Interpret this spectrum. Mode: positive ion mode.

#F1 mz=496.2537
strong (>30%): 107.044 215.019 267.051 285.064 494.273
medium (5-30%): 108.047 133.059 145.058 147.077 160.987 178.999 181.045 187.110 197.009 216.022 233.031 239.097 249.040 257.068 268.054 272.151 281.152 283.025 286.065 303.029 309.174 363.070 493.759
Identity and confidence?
Best ion formula, uncertain: C25H38NO9+. A better scan would help confirm this. Much of the strong signal is not assigned to this ion. It comes off at 4.0 min.

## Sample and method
Organism: Homo sapiens
Instrument: maXis
Study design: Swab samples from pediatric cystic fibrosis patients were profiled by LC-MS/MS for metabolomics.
Clinical group: pediatric cystic fibrosis
Method: maXis LC-MS/MS
Project: Pediatric CF samples
